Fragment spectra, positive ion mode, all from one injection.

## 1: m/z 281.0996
86.0970	55 C5H12N+
87.0447	43 C4H7O2+
109.0650	9 C7H9O+
116.0710	14 C5H10NO2+
147.0804	10 C10H11O+
161.0964	11
175.0755	9
175.1121	10
189.0914	9
203.1068	10
217.0841	9 C9H17N2S2+ (loss of CH2O2 + H2O)
217.1211	10
223.0943	17 C8H19N2OS2+ (loss of C2H2O2)
235.0953	12
245.1152	9
263.0920	12
263.1317	12
281.0999	100 precursor
Result: Tentative composition C10H21N2O3S2+. This scan alone may not settle the call. Retention 3.6 min.
Candidates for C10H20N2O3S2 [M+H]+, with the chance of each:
10% CCC(C)C(NC(=O)C(N)CSSC)C(=O)O (in silico)
3% CSSCC(N)C(=O)NC(CC(C)C)C(=O)O (in silico)
87% other

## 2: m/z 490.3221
81.0340	3
86.0971	7
87.0445	11 C4H7O2+
89.0603	77 C4H9O2+
95.0497	4
103.0758	100 C5H11O2+
104.1077	5
109.0651	5 C7H9O+
133.0861	60
135.0807	4
145.1012	3
147.1016	32 C7H15O3+
163.0757	3
177.1124	13 C8H17O4+
221.1373	4
409.1497	5
437.1411	3
473.2973	10 C21H45O11+ (loss of NH3)
Result: [M+NH4]+ of C21H44O11, probably COCCOCCOCCOCCOCCOCCOCCOCCOCCOCCO. Likely class: Organooxygen compounds. Retention 4.6 min.
Candidates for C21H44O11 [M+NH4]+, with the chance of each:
74% COCCOCCOCCOCCOCCOCCOCCOCCOCCOCCO
26% other

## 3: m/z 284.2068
89.0603	97 C4H9O2+
117.0913	100 C6H13O2+
133.0861	62
161.1171	17
177.1118	13
179.1278	5 C8H19O4+
203.1066	6
221.1166	5
223.1539	5 C10H23O5+ (loss of C2H7NO)
231.1005	6
242.0531	4
248.1296	4
249.1112	11
266.1046	5
266.1408	6
267.0865	4
267.1220	11
267.1805	81 C12H27O6+ (loss of NH3)
Result: [M+NH4]+ of C12H26O6; a weak lead is 3,6,9,12,15-Pentaoxaheptadecan-1-ol, CCOCCOCCOCCOCCOCCO or something close to it. Likely class: Organooxygen compounds. Retention 3.9 min.
Candidates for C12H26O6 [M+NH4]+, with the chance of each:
34% 3,6,9,12,15-Pentaoxaheptadecan-1-ol, CCOCCOCCOCCOCCOCCO
66% other

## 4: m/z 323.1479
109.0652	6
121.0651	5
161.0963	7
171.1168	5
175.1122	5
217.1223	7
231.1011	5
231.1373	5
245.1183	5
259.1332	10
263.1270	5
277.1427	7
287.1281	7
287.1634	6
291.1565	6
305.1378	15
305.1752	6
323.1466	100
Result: Mass differences fit H2O to 305.1378, 2 H2O to 287.1281, CH2O2 to 277.1427, CH2O2 + H2O to 259.1332. Small ions: 171.1168 C13H15+, 121.0651 C8H9O+, 109.0652 C7H9O+. No confident formula. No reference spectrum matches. Retention 5.1 min.

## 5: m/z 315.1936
81.0705	8 C6H9+
93.0703	6 C7H9+
95.0495	6 C6H7O+
95.0859	8 C7H11+
105.0702	7 C8H9+
107.0859	8 C8H11+
119.0858	7 C9H11+
121.1013	6
133.1014	7
143.0859	7 C11H11+
147.0918	12
151.0755	10 C9H11O2+
159.1164	6 C12H15+
161.0960	6 C11H13O+
212.2008	48
213.1277	6 C15H17O+
297.1848	10
315.1943	100 precursor
Result: Composition C18H28NaO3+; not identified further. This ion alone may not settle the call. Retention 7.2 min.

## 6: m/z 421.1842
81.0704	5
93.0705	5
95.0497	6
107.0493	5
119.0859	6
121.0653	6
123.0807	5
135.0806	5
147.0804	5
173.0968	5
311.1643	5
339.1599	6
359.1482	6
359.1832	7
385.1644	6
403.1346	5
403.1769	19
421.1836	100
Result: Mass differences fit 2 H2O to 385.1644. Small ions: 147.0804 C10H11O+, 121.0653 C8H9O+, 119.0859 C9H11+, 107.0493 C7H7O+, 95.0497 C6H7O+, 93.0705 C7H9+, 81.0704 C6H9+. No confident formula. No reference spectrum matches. Retention 5.3 min.

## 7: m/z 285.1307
93.0704	4 C7H9+
95.0860	4 C7H11+
97.0653	4 C6H9O+
107.0861	5 C8H11+
109.0653	5 C7H9O+
109.1014	4 C8H13+
119.0858	4 C9H11+
121.1013	4
123.0805	5
133.1013	5
161.0961	5 C11H13O+
221.1169	7
224.1647	13
249.1111	6
249.1492	4
267.1209	5 C12H20NaO5+ (loss of H2O)
268.1624	5
285.1310	100 precursor
Result: Tentative composition C12H22NaO6+. This ion alone may not settle the call. Retention 4.9 min.

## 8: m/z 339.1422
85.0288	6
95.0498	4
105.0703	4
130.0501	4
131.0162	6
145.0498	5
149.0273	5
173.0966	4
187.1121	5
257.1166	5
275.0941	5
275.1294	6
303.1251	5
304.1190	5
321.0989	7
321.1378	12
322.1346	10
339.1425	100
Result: Small ions: 145.0498 C6H9O4+, 130.0501 C5H8NO3+, 105.0703 C8H9+, 95.0498 C6H7O+, 85.0288 C4H5O2+. No confident formula. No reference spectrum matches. Retention 3.4 min.

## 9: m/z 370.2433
87.0446	12 C4H7O2+
89.0603	100 C4H9O2+
133.0861	56
177.1123	17 C8H17O4+
239.1493	5 C10H23O6+
247.0964	5
261.1125	5
271.1317	5
289.1071	7
289.1434	6
307.1177	7
317.1011	6
317.1381	8
335.1118	18
335.1493	10
353.1226	11
353.2164	6
370.2434	38 precursor
Result: Tentative composition C16H36NO8+. This ion alone may not settle the call. Retention 4.2 min.

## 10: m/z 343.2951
81.0705	6 C6H9+
93.0704	6 C7H9+
95.0860	9 C7H11+
107.0859	12 C8H11+
109.1016	6 C8H13+
119.0858	9 C9H11+
121.1014	9
133.1013	5
135.1169	6 C10H15+
137.0596	6 C8H9O2+
137.0960	5 C9H13O+
141.0546	8 C7H9O3+
165.0909	7 C10H13O2+
240.2321	100 C15H30NO+
263.2004	25
279.1955	15
307.1902	50
325.2019	5
Result: Tentative composition C19H39N2O3+. Likely class: Carboxylic acids and derivatives. Retention 8.6 min.

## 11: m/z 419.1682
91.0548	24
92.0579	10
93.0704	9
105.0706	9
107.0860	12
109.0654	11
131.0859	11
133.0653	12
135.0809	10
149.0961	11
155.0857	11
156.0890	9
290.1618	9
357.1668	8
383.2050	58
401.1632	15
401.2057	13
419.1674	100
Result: Small ions: 155.0857 C12H11+, 149.0961 C10H13O+, 131.0859 C10H11+, 109.0654 C7H9O+, 107.0860 C8H11+, 93.0704 C7H9+, 91.0548 C7H7+. Often a marker: 91.0548 (benzyl or tropylium); isomers are possible. No confident formula. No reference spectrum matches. Retention 5.3 min.

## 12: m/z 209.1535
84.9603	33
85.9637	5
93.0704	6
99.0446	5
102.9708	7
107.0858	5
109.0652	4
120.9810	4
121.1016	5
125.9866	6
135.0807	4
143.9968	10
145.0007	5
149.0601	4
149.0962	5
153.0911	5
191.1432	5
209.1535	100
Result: C13H21O2+; most likely C13H20O2 as [M+H]+. No structure assigned. Retention 9.0 min.

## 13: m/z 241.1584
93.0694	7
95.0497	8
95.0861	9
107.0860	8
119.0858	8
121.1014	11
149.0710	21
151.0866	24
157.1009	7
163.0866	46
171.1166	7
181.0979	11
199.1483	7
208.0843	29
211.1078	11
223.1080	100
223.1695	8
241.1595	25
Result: Tentative composition C17H21O+. May be an in-source fragment. Much of the strong signal is not assigned to this ion. Retention 9.3 min.

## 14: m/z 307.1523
97.1017	6 C7H13+
107.0860	6 C8H11+
119.0861	6 C9H11+
125.0963	76 C8H13O+
145.1010	6
154.1226	10
159.1169	6 C12H15+
173.0962	6 C12H13O+
182.1177	37
201.1273	5 C14H17O+
229.1227	6 C15H17O2+ (loss of H7NaO3)
243.1374	6
249.1096	11 C12H18NaO4+ (loss of C3H6O)
261.1122	6
261.1476	6
289.1074	11
289.1436	14
307.1523	100 precursor
Result: C15H24NaO5+; most likely C15H24O5 as [M+Na]+. No structure assigned. This ion alone may not settle the call. Retention 5.0 min.

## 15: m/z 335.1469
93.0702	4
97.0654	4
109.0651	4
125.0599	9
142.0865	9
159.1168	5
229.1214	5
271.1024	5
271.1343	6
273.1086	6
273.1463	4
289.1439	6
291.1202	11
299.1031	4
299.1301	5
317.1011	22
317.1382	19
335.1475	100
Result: Mass differences fit H2O to 317.1382. Small ions: 159.1168 C12H15+, 142.0865 C7H12NO2+, 125.0599 C7H9O2+, 109.0651 C7H9O+, 97.0654 C6H9O+, 93.0702 C7H9+. No confident formula. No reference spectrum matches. Retention 4.4 min.

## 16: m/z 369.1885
95.0498	3 C6H7O+
109.0652	3 C7H9O+
123.0808	3
151.0750	3 C9H11O2+
171.1170	2 C13H15+
179.1049	3 C9H16NaO2+
231.1020	3 C14H15O3+
241.1043	32 C10H18NaO5+
259.1338	2 C16H19O3+
287.0930	2
287.1286	5
305.1018	3
333.0965	3
333.1338	5
334.1339	2
351.1053	3
351.1439	6
369.1894	100 precursor
Result: Tentative composition C17H30NaO7+. This spectrum alone may not be enough to confirm it. Retention 4.0 min.

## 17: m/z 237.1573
105.0704	4 C8H9+
107.0860	5 C8H11+
117.0702	4 C9H9+
120.0810	5 C8H10N+
121.1015	4
131.0855	5 C10H11+
135.0804	5
145.1013	5
149.0964	5 C10H13O+ (loss of CH9N2NaO)
159.1167	4
163.0752	4
173.0961	6
177.0906	7
191.1061	7
201.0914	4
219.0983	6
219.1385	5
237.1576	100 precursor
Result: Composition C11H22N2NaO2+; not identified further. This ion alone may not settle the call. Retention 3.7 min.

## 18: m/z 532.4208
81.0705	17 C6H9+
93.0704	5 C7H9+
95.0860	32 C7H11+
97.1017	4 C7H13+
107.0858	5 C8H11+
109.1015	22 C8H13+
113.0965	6 C7H13O+
121.1014	10
123.1171	7 C9H15+
135.1169	14 C10H15+
149.1325	9 C11H17+
163.1481	3 C12H19+
191.1795	5 C14H23+
209.1898	6 C14H25O+
301.2891	8
319.2995	8
337.3101	6 C22H41O2+
532.4208	100 precursor
Result: Tentative composition C29H58NO7+. Retention 8.4 min.

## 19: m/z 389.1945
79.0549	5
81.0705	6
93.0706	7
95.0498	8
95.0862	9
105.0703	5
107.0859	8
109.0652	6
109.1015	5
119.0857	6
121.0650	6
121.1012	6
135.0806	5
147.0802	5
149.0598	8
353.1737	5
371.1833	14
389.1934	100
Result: Mass differences fit 2 H2O to 353.1737. Small ions: 121.0650 C8H9O+, 119.0857 C9H11+, 109.1015 C8H13+, 109.0652 C7H9O+, 107.0859 C8H11+, 105.0703 C8H9+, 95.0498 C6H7O+. No confident formula. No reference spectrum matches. Retention 7.7 min.

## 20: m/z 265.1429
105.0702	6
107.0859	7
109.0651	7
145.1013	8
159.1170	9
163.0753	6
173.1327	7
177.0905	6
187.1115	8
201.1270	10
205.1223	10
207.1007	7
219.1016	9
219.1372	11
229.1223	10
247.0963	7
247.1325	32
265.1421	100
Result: Mass differences fit H2O to 247.1325, 2 H2O to 229.1223, CH2O2 to 219.1372, C2H4O2 to 205.1223. Small ions: 173.1327 C13H17+, 159.1170 C12H15+, 109.0651 C7H9O+, 107.0859 C8H11+, 105.0702 C8H9+. No confident formula. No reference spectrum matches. Retention 5.4 min.

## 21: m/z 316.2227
86.0970	79 C5H12N+
87.0446	100 C4H7O2+
89.0602	5
116.0709	23 C5H10NO2+
131.0703	5 C6H11O3+
157.0859	3
157.0977	7 C7H13N2O2+
171.1494	7 C9H19N2O+
173.1286	14 C8H17N2O2+
175.0965	24 C8H15O4+
185.0922	5 C8H13N2O3+
199.1805	37 C11H23N2O+
203.1391	7 C9H19N2O3+
227.1755	12 C12H23N2O2+ (loss of C3H7NO2)
229.1547	8 C11H21N2O3+ (loss of C4H9NO)
235.0963	3
263.1501	6
281.1027	6
Result: C15H30N3O4+; most likely C15H29N3O4 as [M+H]+. No structure assigned. This scan alone may not settle the call. Retention 2.8 min.

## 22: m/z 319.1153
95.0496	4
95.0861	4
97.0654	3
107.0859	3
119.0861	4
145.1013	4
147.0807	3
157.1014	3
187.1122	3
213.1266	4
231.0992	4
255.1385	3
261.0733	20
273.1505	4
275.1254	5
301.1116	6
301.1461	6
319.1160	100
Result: Mass differences fit CO2 to 275.1254. Small ions: 157.1014 C12H13+, 119.0861 C9H11+, 107.0859 C8H11+, 97.0654 C6H9O+, 95.0861 C7H11+, 95.0496 C6H7O+. No confident formula. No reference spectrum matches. Retention 4.5 min.

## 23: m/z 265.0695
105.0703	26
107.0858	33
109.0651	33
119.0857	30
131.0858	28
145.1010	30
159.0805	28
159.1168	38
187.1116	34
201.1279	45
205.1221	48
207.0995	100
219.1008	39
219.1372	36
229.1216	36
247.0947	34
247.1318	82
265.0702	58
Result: Tentative composition C12H10N4NaO2+. This ion alone may not settle the call. Retention 5.2 min.

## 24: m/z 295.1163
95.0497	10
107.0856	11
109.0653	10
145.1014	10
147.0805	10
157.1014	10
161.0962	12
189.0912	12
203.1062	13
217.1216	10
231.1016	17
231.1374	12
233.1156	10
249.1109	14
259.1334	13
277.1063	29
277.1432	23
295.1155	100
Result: Mass differences fit H2O to 277.1063, CH2O2 to 249.1109, CH2O2 + H2O to 231.1016. Small ions: 157.1014 C12H13+, 109.0653 C7H9O+, 107.0856 C8H11+, 95.0497 C6H7O+. No confident formula. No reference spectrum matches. Retention 4.7 min.

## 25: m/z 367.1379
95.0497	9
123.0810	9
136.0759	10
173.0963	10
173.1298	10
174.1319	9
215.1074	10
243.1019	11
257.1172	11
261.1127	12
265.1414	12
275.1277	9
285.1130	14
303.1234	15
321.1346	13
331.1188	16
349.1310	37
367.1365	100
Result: Mass differences fit CH2O2 + H2O to 303.1234. Small ions: 136.0759 C8H10NO+, 95.0497 C6H7O+. Often a marker: 136.0759 (tyrosine immonium); isomers are possible. No confident formula. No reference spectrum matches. Retention 3.8 min.

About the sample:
Source given for the study: environmental samples
Mass spectrometer: Q Exactive
Sample metadata: extract: PPL solid-phase extraction; material: seawater dissolved organic matter
Title: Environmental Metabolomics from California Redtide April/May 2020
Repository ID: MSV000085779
